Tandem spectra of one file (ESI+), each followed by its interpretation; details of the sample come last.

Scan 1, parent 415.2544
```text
> 89.060 (100) C4H9O2+
> 113.096 (14) C7H13O+
> 115.077 (13)
> 133.087 (58) C6H13O3+
> 177.111 (27)
> 178.116 (14)
> 221.010 (13)
> 221.139 (15) C10H21O5+ (loss of C8H18O5)
> 266.889 (13)
> 290.967 (15)
> 302.309 (13)
> 327.201 (14) C14H31O8+ (loss of C4H8O2)
> 369.150 (13)
> 415.253 (23) C18H39O10+ (precursor)
```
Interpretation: [M+H]+ of C18H38O10, probably Nonaethylene glycol, OCCOCCOCCOCCOCCOCCOCCOCCOCCO. Likely class: Organooxygen compounds. It comes off at 1.2 min.
Ranked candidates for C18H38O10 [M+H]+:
  Nonaethylene glycol, OCCOCCOCCOCCOCCOCCOCCOCCOCCO, p=0.82
  OCCOCCOCCOCC(COCCO)COCCOCCOCCO, p=0.04
  COCOCOCCCOCOCCCOCOCCCOCCOCCO, p=0.04
  something else, p=0.10

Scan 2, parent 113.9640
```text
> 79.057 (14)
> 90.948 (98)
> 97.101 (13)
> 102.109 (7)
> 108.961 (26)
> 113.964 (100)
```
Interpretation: Probably not a sample metabolite as such: iron adduct ion, FeC2H4NO+. This scan alone may not settle the call. It comes off at 1.6 min.

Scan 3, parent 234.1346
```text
> 108.090 (9)
> 109.970 (8)
> 111.043 (11)
> 136.956 (9)
> 155.069 (11)
> 164.982 (9)
> 169.083 (11)
> 172.109 (11)
> 173.084 (37)
> 179.105 (10)
> 192.977 (13)
> 195.008 (8)
> 199.094 (9)
> 217.109 (100) C10H17O5+ (loss of NH3)
```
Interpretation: Tentatively Lactone G (AA-DEG), O=C1CCCCC(=O)OCCOCCO1 (C10H16O5, [M+NH4]+). This spectrum alone may not be enough to confirm it. It comes off at 1.8 min.
Ranked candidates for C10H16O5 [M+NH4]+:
  Lactone G (AA-DEG), O=C1CCCCC(=O)OCCOCCO1, p=0.54
  something else, p=0.46

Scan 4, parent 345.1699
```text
> 96.045 (6)
> 122.037 (13) C7H6O2+•
> 133.065 (13) C9H9O+
> 133.088 (12)
> 135.079 (5)
> 137.060 (100) C8H9O2+
> 138.063 (7)
> 163.077 (31)
> 175.078 (5)
> 189.093 (7) C12H13O2+ (loss of C8H12O3)
> 211.133 (5) C12H19O3+ (loss of C8H6O2)
> 256.111 (5)
> 295.141 (6)
> 343.172 (47)
```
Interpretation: Ion C20H25O5+, likely [M+H]+ of C20H24O5; structure open. It comes off at 2.7 min.
Ranked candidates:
  Secoisolariciresinol, COc1cc(CC(CO)C(CO)Cc2ccc(O)c(OC)c2)ccc1O as [M+H-H2O]+, p=0.11
  3,4-Divanillyltetrahydrofuran, COc1cc(CC2COCC2Cc2ccc(O)c(OC)c2)ccc1O as [M+H]+, p=0.07
  C=CCC1CC2(C(C)Cc3ccc(OC)c(O)c3)OCOC2=CC1=O as [M+H]+, p=0.05
  something else, p=0.77

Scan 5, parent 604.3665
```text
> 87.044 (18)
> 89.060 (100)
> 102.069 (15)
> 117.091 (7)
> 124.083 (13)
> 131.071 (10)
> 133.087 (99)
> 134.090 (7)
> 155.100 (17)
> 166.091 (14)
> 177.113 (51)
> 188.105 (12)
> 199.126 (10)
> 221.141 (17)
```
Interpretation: Small ions: 133.087 C6H13O3+, 131.071 C6H11O3+, 89.060 C4H9O2+, 87.044 C4H7O2+. Commonly read as 133.087 (polyethylene glycol unit), 89.060 (polyethylene glycol unit), though other structures fit. Formula: undetermined. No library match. It comes off at 2.8 min.

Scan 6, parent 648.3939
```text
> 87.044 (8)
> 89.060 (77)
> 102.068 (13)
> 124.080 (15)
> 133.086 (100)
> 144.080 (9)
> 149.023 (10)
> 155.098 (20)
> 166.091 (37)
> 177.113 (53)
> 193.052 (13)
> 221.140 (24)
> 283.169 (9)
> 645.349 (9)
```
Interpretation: Small ions: 144.080 C10H10N+, 89.060 C4H9O2+, 87.044 C4H7O2+. Commonly read as 89.060 (polyethylene glycol unit), though other structures fit. Formula: undetermined. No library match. It comes off at 2.8 min.

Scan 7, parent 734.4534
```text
> 89.060 (22) C4H9O2+
> 107.071 (5) C4H11O3+
> 133.085 (23) C6H13O3+
> 177.116 (6)
> 215.129 (100) C11H19O4+
> 216.132 (9)
> 221.137 (8)
> 232.128 (8)
> 259.155 (21) C13H23O5+
> 303.183 (10) C15H27O6+
> 347.206 (9) C17H31O7+
> 699.417 (15) C33H63O15+ (loss of H2O + NH3)
> 700.421 (6)
> 734.450 (34) C33H68NO16+ (precursor)
```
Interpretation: Ion C33H68NO16+, likely [M+NH4]+ of C33H64O16; structure open. It comes off at 2.9 min.
Ranked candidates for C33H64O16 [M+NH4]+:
  O=C(O)CCCCCCCC(=O)OCCOCCOCCOCCOCCOCCOCCOCCOCCOCCOCCOCCO (in silico), p=0.19
  something else, p=0.81

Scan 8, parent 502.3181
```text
> 87.043 (7) C4H7O2+
> 89.060 (42)
> 124.080 (7)
> 133.087 (21)
> 144.079 (6)
> 177.110 (6)
> 210.118 (6)
> 438.299 (11)
> 456.313 (46) C28H42NO4+ (loss of CH2O2)
> 457.313 (20)
> 458.320 (5)
> 499.211 (9)
> 500.286 (7)
> 502.316 (100) C29H44NO6+ (precursor)
```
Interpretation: Ion formula probably C29H44NO6+. This scan alone may not settle the call. It comes off at 2.9 min.

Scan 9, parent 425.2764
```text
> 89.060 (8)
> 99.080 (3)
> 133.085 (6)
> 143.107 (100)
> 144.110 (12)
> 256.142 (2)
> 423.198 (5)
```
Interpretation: Small ions: 143.107 C8H15O2+, 89.060 C4H9O2+. Formula: undetermined. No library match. It comes off at 3.0 min.

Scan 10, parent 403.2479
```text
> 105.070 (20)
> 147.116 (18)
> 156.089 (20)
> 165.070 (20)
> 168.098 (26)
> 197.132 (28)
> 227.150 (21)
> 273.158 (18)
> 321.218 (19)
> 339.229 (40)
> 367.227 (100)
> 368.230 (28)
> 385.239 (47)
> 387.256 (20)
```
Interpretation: Composition C24H35O5+; not identified further. It comes off at 3.1 min.

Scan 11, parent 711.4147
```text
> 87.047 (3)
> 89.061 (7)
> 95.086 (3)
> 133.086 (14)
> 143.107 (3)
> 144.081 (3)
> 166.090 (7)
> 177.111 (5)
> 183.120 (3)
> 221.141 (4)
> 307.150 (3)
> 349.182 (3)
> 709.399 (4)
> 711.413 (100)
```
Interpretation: Small ions: 144.081 C10H10N+, 95.086 C7H11+. Formula: undetermined. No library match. It comes off at 3.1 min.

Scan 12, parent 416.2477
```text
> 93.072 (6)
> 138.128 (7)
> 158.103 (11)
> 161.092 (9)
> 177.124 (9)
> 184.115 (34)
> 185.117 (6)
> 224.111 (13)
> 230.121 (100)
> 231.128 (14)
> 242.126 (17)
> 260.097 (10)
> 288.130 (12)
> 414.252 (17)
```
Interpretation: Small ions: 161.092 C6H13N2O3+, 138.128 C9H16N+. Formula: undetermined. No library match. It comes off at 3.3 min.

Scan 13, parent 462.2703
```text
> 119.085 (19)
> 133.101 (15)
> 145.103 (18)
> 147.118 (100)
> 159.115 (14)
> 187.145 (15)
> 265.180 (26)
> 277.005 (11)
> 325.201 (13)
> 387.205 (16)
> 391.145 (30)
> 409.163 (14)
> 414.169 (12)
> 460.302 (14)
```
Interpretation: Ion formula probably C22H40NO9+. It comes off at 3.4 min.

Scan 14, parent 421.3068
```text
> 105.071 (10) C8H9+
> 114.090 (14)
> 129.070 (8) C10H9+
> 131.118 (12) C6H15N2O+
> 148.083 (8)
> 151.075 (8)
> 157.099 (11)
> 189.133 (15)
> 211.152 (10)
> 265.169 (9)
> 273.190 (9)
> 403.298 (100) C24H39N2O3+ (loss of H2O)
> 404.295 (25)
> 405.302 (14)
```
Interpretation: Ion formula probably C24H41N2O4+. It comes off at 3.6 min.
Ranked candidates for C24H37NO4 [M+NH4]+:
  Edifolone, CC12CCC3C(CC=C4CC5(CCC43CCN)OCCO5)C1CCC21OCCO1, p=0.10
  something else, p=0.90

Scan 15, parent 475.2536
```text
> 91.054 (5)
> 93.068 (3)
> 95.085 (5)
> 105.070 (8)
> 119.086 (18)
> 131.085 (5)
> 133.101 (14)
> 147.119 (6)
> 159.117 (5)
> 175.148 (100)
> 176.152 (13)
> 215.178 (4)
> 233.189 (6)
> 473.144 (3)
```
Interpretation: Small ions: 133.101 C10H13+, 119.086 C9H11+, 105.070 C8H9+. Formula: undetermined. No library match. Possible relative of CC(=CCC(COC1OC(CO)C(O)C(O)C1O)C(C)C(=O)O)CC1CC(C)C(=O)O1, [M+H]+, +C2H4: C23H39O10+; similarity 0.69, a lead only. It comes off at 3.7 min.

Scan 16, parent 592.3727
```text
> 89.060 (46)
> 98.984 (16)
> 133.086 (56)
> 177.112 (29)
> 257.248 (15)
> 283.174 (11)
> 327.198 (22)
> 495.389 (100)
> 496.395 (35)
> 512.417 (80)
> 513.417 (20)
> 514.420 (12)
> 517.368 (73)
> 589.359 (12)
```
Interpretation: Ion formula probably C26H58NO11S+. It comes off at 3.8 min.

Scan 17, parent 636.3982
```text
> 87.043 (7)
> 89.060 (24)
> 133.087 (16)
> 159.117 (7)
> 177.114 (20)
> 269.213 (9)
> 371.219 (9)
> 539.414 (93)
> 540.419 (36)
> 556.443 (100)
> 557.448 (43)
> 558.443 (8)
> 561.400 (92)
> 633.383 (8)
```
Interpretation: Precursor loses SO3 to 556.443. Small ions: 159.117 C12H15+, 133.087 C6H13O3+, 89.060 C4H9O2+, 87.043 C4H7O2+. Commonly read as 133.087 (polyethylene glycol unit), 89.060 (polyethylene glycol unit), though other structures fit. Formula: undetermined. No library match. It comes off at 3.8 min.

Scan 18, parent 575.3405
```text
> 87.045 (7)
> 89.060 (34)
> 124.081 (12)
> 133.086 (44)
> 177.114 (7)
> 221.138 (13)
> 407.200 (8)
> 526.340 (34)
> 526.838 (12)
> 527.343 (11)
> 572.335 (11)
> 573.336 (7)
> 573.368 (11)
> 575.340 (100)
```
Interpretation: Small ions: 89.060 C4H9O2+, 87.045 C4H7O2+. Commonly read as 89.060 (polyethylene glycol unit), though other structures fit. Formula: undetermined. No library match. It comes off at 4.4 min.

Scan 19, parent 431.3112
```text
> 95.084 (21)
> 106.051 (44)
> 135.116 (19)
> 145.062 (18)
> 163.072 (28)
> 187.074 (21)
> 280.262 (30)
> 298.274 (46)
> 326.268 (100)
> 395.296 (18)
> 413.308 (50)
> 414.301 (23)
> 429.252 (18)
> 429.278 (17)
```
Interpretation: Composition C22H43N2O6+; not identified further. This scan alone may not settle the call. It comes off at 4.4 min.

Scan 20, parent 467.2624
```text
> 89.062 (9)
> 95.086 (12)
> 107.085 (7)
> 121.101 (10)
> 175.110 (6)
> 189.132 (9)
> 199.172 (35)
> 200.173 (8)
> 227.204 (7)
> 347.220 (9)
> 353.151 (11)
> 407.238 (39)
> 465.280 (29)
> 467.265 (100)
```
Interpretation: Composition C23H40NaO8+; not identified further. This scan alone may not settle the call. It comes off at 4.4 min.

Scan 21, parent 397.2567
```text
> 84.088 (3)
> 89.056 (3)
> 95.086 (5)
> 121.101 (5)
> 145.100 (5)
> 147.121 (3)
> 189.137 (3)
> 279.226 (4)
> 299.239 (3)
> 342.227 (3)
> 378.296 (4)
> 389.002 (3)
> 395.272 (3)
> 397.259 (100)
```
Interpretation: Small ions: 121.101 C9H13+, 95.086 C7H11+. Formula: undetermined. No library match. It comes off at 5.5 min.

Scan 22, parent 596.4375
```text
> 89.059 (7) C4H9O2+
> 95.087 (2)
> 133.087 (5) C6H13O3+
> 146.095 (2)
> 171.138 (100) C10H19O2+
> 172.142 (10)
> 177.111 (4)
> 199.131 (2)
> 227.200 (2)
> 255.232 (9) C16H31O2+
> 269.248 (5) C17H33O2+
> 283.266 (2)
> 593.334 (3)
> 596.438 (12) C30H62NO10+ (precursor)
```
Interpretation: Tentatively CCCCCCCC(=O)OCCOCCOCCOCCOCCOCCOCCOC(=O)CCCCCCC or a related isomer (C30H58O10, [M+NH4]+). It comes off at 5.6 min.
Ranked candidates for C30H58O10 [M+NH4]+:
  CCCCCCCC(=O)OCCOCCOCCOCCOCCOCCOCCOC(=O)CCCCCCC, p=0.31
  CCCCCCCCCC(=O)OCCOCCOCCOCCOCCOCCOCCOC(=O)CCCCC, p=0.22
  CCCCCCCC(=O)OCCOCCOCCOCCOCCOCCOCCOC(=O)C(CC)CCCC, p=0.04
  something else, p=0.43

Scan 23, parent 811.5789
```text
> 89.060 (9) C4H9O2+
> 133.086 (13) C6H13O3+
> 177.113 (7) C8H17O4+
> 221.137 (2)
> 309.279 (100) C20H37O2+
> 310.282 (23)
> 353.306 (4)
> 807.543 (7)
> 808.547 (5)
> 811.582 (2) C42H83O14+ (precursor)
```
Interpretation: Tentatively CCCCCCCCC=CCCCCCCCC(=O)OCCOCCOCCOCCOCCOCCOCCOCCOCCOCCOCCOCCO or a related isomer (C42H82O14, [M+H]+). It comes off at 5.9 min.
Ranked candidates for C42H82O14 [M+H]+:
  CCCCCCCCC=CCCCCCCCC(=O)OCCOCCOCCOCCOCCOCCOCCOCCOCCOCCOCCOCCO, p=0.60
  CCCCCCCCC=CCCCCCCCC(=O)C(O)COCCOCCOCCOCCOCCOCCOCCOCCOCCOCCOCCO, p=0.04
  something else, p=0.36

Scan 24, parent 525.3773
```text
> 81.071 (1) C6H9+
> 87.045 (1) C4H7O2+
> 89.059 (3)
> 95.086 (1) C7H11+
> 109.102 (1) C8H13+
> 133.087 (3)
> 166.090 (1)
> 177.112 (1)
> 283.268 (1)
> 284.266 (2)
> 311.295 (16) C20H39O2+
> 312.300 (3)
> 523.350 (1)
> 525.377 (100) C28H54NaO7+ (precursor)
```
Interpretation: Ion C28H54NaO7+, likely [M+Na]+ of C28H54O7; structure open. This ion alone may not settle the call. It comes off at 6.2 min.

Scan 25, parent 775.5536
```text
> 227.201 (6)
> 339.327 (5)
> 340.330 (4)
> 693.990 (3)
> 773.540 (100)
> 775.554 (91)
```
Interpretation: Ion C40H80NaO12+, likely [M+Na]+ of C40H80O12; structure open. It comes off at 7.2 min.

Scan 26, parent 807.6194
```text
> 227.201 (96) C14H27O2+
> 228.205 (13)
> 255.232 (100) C16H31O2+
> 256.237 (16)
```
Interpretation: Ion formula probably C44H87O12+. This ion alone may not settle the call. It comes off at 8.0 min.

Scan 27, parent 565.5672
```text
> 281.296 (27) C18H37N2+
> 282.280 (100) C18H36NO+
> 283.284 (17)
> 299.306 (40) C18H39N2O+
> 300.309 (6)
> 309.327 (23) C20H41N2+
> 310.311 (97) C20H40NO+
> 311.315 (19)
> 327.337 (44) C20H43N2O+
> 328.341 (6)
> 547.559 (2)
> 565.568 (83) C36H73N2O2+ (precursor)
```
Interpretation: [M+H]+ of C36H72N2O2; probably N-[2-(hexadecanoylamino)ethyl]octadecanamide, CCCCCCCCCCCCCCCCCC(=O)NCCNC(=O)CCCCCCCCCCCCCCC or a near isomer. It comes off at 8.1 min.
Ranked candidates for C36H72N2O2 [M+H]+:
  N-[2-(hexadecanoylamino)ethyl]octadecanamide, CCCCCCCCCCCCCCCCCC(=O)NCCNC(=O)CCCCCCCCCCCCCCC, p=0.73
  something else, p=0.27

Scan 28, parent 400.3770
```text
> 79.052 (4)
> 81.071 (3)
> 83.050 (5) C5H7O+
> 83.084 (3)
> 95.086 (3)
> 97.066 (20)
> 109.065 (15) C7H9O+
> 123.081 (5) C8H11O+
> 163.144 (3)
> 311.296 (100) C20H39O2+ (loss of C4H11NO)
> 312.297 (14)
> 341.333 (3)
> 381.358 (8)
> 400.378 (89) C24H50NO3+ (precursor)
```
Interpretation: Composition C24H50NO3+; not identified further. This scan alone may not settle the call. It comes off at 9.0 min.

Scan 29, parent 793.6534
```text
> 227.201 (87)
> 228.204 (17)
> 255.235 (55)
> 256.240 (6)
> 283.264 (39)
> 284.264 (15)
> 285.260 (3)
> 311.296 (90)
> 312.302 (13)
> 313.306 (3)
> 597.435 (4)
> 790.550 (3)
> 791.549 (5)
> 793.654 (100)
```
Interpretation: Ion formula probably C44H90NO10+. The selected precursor is its M+1 isotope peak. It comes off at 9.2 min.

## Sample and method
Sample origin: Homo sapiens
Mass spectrometer: maXis
Sample metadata: method: maXis QTOF LC-MS
Project: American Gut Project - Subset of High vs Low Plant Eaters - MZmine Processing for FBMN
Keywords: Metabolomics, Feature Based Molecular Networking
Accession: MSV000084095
